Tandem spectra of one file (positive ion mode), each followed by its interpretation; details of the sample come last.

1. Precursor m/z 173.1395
large at m/z 86.096 [C5H12N+ (C2H5N3O lost)],113.107 [C6H13N2+ (CH4N2O lost)],114.091 [C6H12NO+ (CH5N3 lost)],131.118 [C6H15N2O+ (CH2N2 lost)],156.113 [C7H14N3O+ (NH3 lost)],173.140 [C7H17N4O+ (precursor)].
small at m/z 70.065 [C4H8N+],72.045 [C3H6NO+],72.081 [C4H10N+],84.081 [C5H10N+ (C2H7N3O lost)],86.060 [C4H8NO+ (C3H9N3 lost)],87.044,88.076 [C4H10NO+ (C3H7N3 lost)],110.096,115.087 [C5H11N2O+ (C2H6N2 lost)],115.095,126.091,128.107,138.091,155.118,156.102,156.138.
Tentatively Acetylagmatine, CC(=O)NCCCCNC(=N)N or a related isomer (C7H16N4O, [M+H]+). Eluted at 0.4 min.
Candidates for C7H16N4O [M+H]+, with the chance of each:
  26% Acetylagmatine, CC(=O)NCCCCNC(=N)N
  74% other

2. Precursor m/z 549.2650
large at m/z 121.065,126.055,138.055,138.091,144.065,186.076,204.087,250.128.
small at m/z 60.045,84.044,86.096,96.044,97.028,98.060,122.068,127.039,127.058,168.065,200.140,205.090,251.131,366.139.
Candidate ion formulas, none certain: C24H41N2O12+ 0.75. Under C24H41N2O12+: peaks explained: 250.128 C10H20NO6+, 204.087 C8H14NO5+, 186.076 C8H12NO4+, 168.065 C8H10NO3+, 144.065 C6H10NO3+, 138.091 C8H12NO+, 138.055 C7H8NO2+, 126.055 C6H8NO2+, 121.065 C8H9O+, 84.044 C4H6NO+, 60.045 C2H6NO+. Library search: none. Eluted at 0.4 min.

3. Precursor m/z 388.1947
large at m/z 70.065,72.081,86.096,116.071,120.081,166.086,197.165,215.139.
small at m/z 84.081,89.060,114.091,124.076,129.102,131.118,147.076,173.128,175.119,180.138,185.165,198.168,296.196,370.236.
Small ions: 173.128 C8H17N2O2+, 129.102 C6H13N2O+, 124.076 C7H10NO+, 120.081 C8H10N+, 116.071 C5H10NO2+, 114.091 C6H12NO+, 86.096 C5H12N+, 84.081 C5H10N+, 72.081 C4H10N+, 70.065 C4H8N+. Possible markers: 120.081 (phenylalanine immonium), 86.096 (leucine or isoleucine immonium), 84.081 (lysine or pipecolate immonium). Formula: undetermined. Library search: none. Eluted at 0.5 min.

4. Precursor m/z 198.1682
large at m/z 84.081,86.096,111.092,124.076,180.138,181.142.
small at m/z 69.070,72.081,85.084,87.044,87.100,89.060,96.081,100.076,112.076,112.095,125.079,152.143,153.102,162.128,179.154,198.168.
Ion formula C11H21N2O+; adduct and structure open. The selected precursor is its M+1 isotope peak. Eluted at 0.5 min.

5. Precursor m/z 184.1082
large at m/z 72.081 [C4H10N+],86.096 [C5H12N+ (C3H2N2O2 lost)],95.060 [C5H7N2+ (C3H7NO2 lost)],102.091 [C5H12NO+ (C3H2N2O lost)],112.087 [C5H10N3+ (C3H4O2 lost)],123.092 [C7H11N2+ (CH3NO2 lost)],124.039 [C6H6NO2+ (C2H8N2 lost)],124.076 [C7H10NO+ (CH4N2O lost)],166.123,184.108 [C8H14N3O2+ (precursor)].
small at m/z 70.065 [C4H8N+],73.084,83.060 [C4H7N2+],84.081 [C5H10N+],87.044 [C4H7O2+ (C4H7N3 lost)],126.091 [C7H12NO+ (CH2N2O lost)],140.107,155.081 [C7H11N2O2+ (CH3N lost)],156.077 [C6H10N3O2+ (C2H4 lost)],166.086,167.080,167.126.
Best ion formula, uncertain: C8H14N3O2+. Eluted at 0.6 min.

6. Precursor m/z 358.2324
large at m/z 70.065 [C4H8N+],86.096 [C5H12N+],116.071 [C5H10NO2+],266.186 [C14H24N3O2+ (C3H8O3 lost)],340.223 [C17H30N3O4+ (H2O lost)],358.235 [C17H32N3O5+ (precursor)].
small at m/z 72.081 [C4H10N+],84.081 [C5H10N+],128.107 [C7H14NO+],129.102 [C6H13N2O+],139.087 [C7H11N2O+],171.149 [C9H19N2O+],173.165 [C9H21N2O+],185.165 [C10H21N2O+],199.181 [C11H23N2O+],212.091 [C10H14NO4+],215.139 [C10H19N2O3+],250.191 [C14H24N3O+],267.189,276.207 [C16H26N3O+ (CH6O4 lost)],296.196 [C15H26N3O3+ (C2H6O2 lost)],304.201 [C17H26N3O2+ (3 H2O lost)].
Best ion formula, uncertain: C17H32N3O5+. Eluted at 0.6 min.

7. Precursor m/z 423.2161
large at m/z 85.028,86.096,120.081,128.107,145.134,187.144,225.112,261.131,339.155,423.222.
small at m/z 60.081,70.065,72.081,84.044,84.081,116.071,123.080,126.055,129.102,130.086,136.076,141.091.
Small ions: 145.134 C7H17N2O+, 141.091 C8H13O2+, 136.076 C8H10NO+, 130.086 C6H12NO2+, 129.102 C6H13N2O+, 128.107 C7H14NO+, 126.055 C6H8NO2+, 123.080 C8H11O+, 120.081 C8H10N+, 116.071 C5H10NO2+, 86.096 C5H12N+, 85.028 C4H5O2+, 84.081 C5H10N+, 84.044 C4H6NO+, 72.081 C4H10N+, 70.065 C4H8N+, 60.081 C3H10N+. Possible markers: 136.076 (tyrosine immonium), 120.081 (phenylalanine immonium), 86.096 (leucine or isoleucine immonium). Formula: undetermined. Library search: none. Eluted at 0.6 min.

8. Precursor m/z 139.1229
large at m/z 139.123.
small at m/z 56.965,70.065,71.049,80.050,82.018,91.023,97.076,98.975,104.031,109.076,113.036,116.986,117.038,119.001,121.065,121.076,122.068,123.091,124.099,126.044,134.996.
C8H15N2+; most likely C8H14N2 as [M+H]+. No structure assigned. Eluted at 0.6 min.

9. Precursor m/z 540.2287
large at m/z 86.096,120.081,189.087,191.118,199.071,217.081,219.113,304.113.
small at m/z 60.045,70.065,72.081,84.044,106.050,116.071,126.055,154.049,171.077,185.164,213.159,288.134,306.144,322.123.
Small ions: 171.077 C7H11N2O3+, 126.055 C6H8NO2+, 120.081 C8H10N+, 116.071 C5H10NO2+, 106.050 C3H8NO3+, 86.096 C5H12N+, 84.044 C4H6NO+, 72.081 C4H10N+, 70.065 C4H8N+, 60.045 C2H6NO+. Possible markers: 120.081 (phenylalanine immonium), 86.096 (leucine or isoleucine immonium), 70.065 (proline immonium). Formula: undetermined. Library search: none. Eluted at 0.7 min.

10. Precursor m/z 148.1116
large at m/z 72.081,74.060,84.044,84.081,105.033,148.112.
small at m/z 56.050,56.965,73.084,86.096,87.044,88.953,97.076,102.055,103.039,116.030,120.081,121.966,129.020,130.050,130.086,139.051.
Best ion formula, uncertain: C10H14N+. Eluted at 0.7 min.

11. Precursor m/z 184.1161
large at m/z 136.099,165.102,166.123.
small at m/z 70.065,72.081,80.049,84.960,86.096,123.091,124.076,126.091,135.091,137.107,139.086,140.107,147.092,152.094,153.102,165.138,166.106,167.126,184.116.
Best ion formula, uncertain: C9H15N2O2+. The selected precursor is its M+1 isotope peak. Eluted at 0.7 min.

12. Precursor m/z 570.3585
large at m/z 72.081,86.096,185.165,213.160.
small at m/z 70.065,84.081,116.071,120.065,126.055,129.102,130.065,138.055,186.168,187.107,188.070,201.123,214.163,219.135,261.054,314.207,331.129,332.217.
Small ions: 120.065 C4H10NO3+, 86.096 C5H12N+, 72.081 C4H10N+, 70.065 C4H8N+. Possible markers: 86.096 (leucine or isoleucine immonium). Formula: undetermined. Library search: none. Eluted at 0.7 min.

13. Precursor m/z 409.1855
large at m/z 146.060 [C9H8NO+],166.072,188.070 [C11H10NO2+],205.097 [C11H13N2O2+].
small at m/z 70.065 [C4H8N+],72.081,84.081 [C5H10N+],86.096 [C5H12N+],114.055 [C5H8NO2+],116.070,120.081 [C8H10N+],129.102 [C6H13N2O+],136.076 [C8H10NO+],144.081,169.049 [C8H9O4+],171.149,187.144,189.074,213.123 [C10H17N2O3+],244.082,277.094 [C12H13N4O4+],325.143.
[2M+H]+ of C11H12N2O2; best candidate, uncertain: Tryptophan, NC(Cc1c[nH]c2ccccc12)C(=O)O. This ion alone may not settle the call. Eluted at 0.7 min.

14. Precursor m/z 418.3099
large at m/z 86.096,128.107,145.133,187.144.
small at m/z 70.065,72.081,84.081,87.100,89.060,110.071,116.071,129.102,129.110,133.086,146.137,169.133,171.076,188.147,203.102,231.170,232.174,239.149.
Small ions: 145.133 C7H17N2O+, 128.107 C7H14NO+, 116.071 C5H10NO2+, 86.096 C5H12N+, 72.081 C4H10N+, 70.065 C4H8N+. Possible markers: 86.096 (leucine or isoleucine immonium), 70.065 (proline immonium). Formula: undetermined. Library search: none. Eluted at 0.7 min.

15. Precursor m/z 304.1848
large at m/z 72.081 [C4H10N+],159.113 [C7H15N2O2+],187.107 [C8H15N2O3+].
small at m/z 60.045 [C2H6NO+],70.065,86.096 [C5H12N+],87.055 [C3H7N2O+],100.076,110.071 [C5H8N3+],112.076 [C6H10NO+],114.091 [C6H12NO+],118.086 [C5H12NO2+],126.091 [C7H12NO+],140.107 [C8H14NO+],145.097,156.102,157.133,160.117,174.112 [C8H16NO3+],267.170,285.180,286.183.
Tentatively Ser-Val-Val, CC(C)C(NC(=O)C(NC(=O)C(N)CO)C(C)C)C(=O)O or a related isomer (C13H25N3O5, [M+H]+). Eluted at 0.8 min.
Candidates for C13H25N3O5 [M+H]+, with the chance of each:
  62% Ser-Val-Val, CC(C)C(NC(=O)C(NC(=O)C(N)CO)C(C)C)C(=O)O
  38% other

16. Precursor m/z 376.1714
large at m/z 70.065 [C4H8N+],84.044 [C4H6NO+],86.096 [C5H12N+],88.039 [C3H6NO2+],102.055 [C4H8NO2+],121.065 [C8H9O+],132.102 [C6H14NO2+],138.091 [C8H12NO+],178.122 [C11H16NO+],181.060 [C8H9N2O3+],199.071 [C8H11N2O4+],214.144 [C11H20NO3+],217.082 [C8H13N2O5+],245.076 [C9H13N2O6+],321.180,339.192.
small at m/z 72.081 [C4H10N+],84.081 [C5H10N+],116.070 [C5H10NO2+],187.144 [C9H19N2O2+],243.134 [C11H19N2O4+],322.183.
Best ion formula, uncertain: C15H26N3O8+. Eluted at 0.8 min.
Candidates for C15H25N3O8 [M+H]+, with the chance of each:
  18% Glu-Asp-Leu, CC(C)CC(NC(=O)C(CC(=O)O)NC(=O)C(N)CCC(=O)O)C(=O)O
  10% Asp-Glu-Leu, CC(C)CC(NC(=O)C(CCC(=O)O)NC(=O)C(N)CC(=O)O)C(=O)O
  6% Glu-Asp-Ile, CCC(C)C(NC(=O)C(CC(=O)O)NC(=O)C(N)CCC(=O)O)C(=O)O
  5% Asp-Glu-Ile, CCC(C)C(NC(=O)C(CCC(=O)O)NC(=O)C(N)CC(=O)O)C(=O)O
  61% other

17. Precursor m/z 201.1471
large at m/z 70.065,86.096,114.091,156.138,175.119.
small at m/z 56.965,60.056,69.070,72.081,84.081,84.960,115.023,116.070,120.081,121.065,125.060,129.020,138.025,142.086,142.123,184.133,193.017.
Small ions: 156.138 C9H18NO+, 142.123 C8H16NO+, 142.086 C7H12NO2+, 69.070 C5H9+. Formula: undetermined. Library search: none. Eluted at 0.8 min.

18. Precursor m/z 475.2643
large at m/z 86.096 [C5H12N+],120.081 [C8H10N+],166.086 [C9H12NO2+],237.123 [C12H17N2O3+].
small at m/z 70.065 [C4H8N+],72.081 [C4H10N+],84.081 [C5H10N+],89.060 [C4H9O2+],116.070 [C5H10NO2+],128.107,129.102 [C6H13N2O+],133.086 [C6H13O3+],167.090,188.070 [C11H10NO2+],191.118 [C11H15N2O+],201.123,216.123 [C10H18NO4+],227.139 [C11H19N2O3+],238.126,239.150 [C10H23O6+],239.175,245.150 [C11H21N2O4+].
Best ion formula, uncertain: C22H39N2O9+. Eluted at 0.8 min.

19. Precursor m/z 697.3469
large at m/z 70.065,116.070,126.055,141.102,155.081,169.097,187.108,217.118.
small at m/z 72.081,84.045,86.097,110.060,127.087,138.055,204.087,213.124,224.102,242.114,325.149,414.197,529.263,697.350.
Small ions: 169.097 C8H13N2O2+, 155.081 C7H11N2O2+, 141.102 C7H13N2O+, 138.055 C7H8NO2+, 127.087 C6H11N2O+, 126.055 C6H8NO2+, 116.070 C5H10NO2+, 110.060 C6H8NO+, 86.097 C5H12N+, 84.045 C4H6NO+, 72.081 C4H10N+, 70.065 C4H8N+. Possible markers: 70.065 (proline immonium). Formula: undetermined. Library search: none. Eluted at 1.0 min.

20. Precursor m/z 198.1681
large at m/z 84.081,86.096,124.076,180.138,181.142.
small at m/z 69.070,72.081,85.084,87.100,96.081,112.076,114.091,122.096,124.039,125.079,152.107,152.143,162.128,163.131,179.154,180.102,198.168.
Ion formula C11H21N2O+; adduct and structure open. The selected precursor is its M+1 isotope peak. Eluted at 1.1 min.

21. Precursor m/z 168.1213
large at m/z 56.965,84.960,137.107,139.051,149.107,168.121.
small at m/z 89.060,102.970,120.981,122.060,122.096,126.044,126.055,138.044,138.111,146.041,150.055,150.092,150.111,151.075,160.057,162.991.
Best ion formula, uncertain: C9H15N2O+. The selected precursor is its M+1 isotope peak. Eluted at 1.1 min.

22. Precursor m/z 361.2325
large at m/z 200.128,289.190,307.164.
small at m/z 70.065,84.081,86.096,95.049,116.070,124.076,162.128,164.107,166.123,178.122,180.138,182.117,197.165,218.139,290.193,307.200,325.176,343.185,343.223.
Mass differences fit H2O to 343.223. Candidate ion formulas, none certain: C17H33N2O6+ 0.88. The first would be C17H32N2O6 as [M+H]+. Under C17H33N2O6+: fragments: 343.223 C17H31N2O5+, 307.200 C17H27N2O3+, 289.190 C17H25N2O2+, 218.139 C10H20NO4+, 200.128 C10H18NO3+, 197.165 C11H21N2O+, 180.138 C11H18NO+, 178.122 C11H16NO+, 166.123 C10H16NO+, 164.107 C10H14NO+, 162.128 C11H16N+, 124.076 C7H10NO+, 116.070 C5H10NO2+, 95.049 C6H7O+, 86.096 C5H12N+, 84.081 C5H10N+, 70.065 C4H8N+. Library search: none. Eluted at 1.1 min.

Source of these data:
Organism or sample type: Homo sapiens
Mass spectrometer: Q Exactive
Study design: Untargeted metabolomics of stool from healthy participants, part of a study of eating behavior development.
Method: C18 RP-UHPLC, Q Exactive, positive mode
Clinical group: healthy
Extract: ethanol-water (9:1)
Material: stool
Dataset: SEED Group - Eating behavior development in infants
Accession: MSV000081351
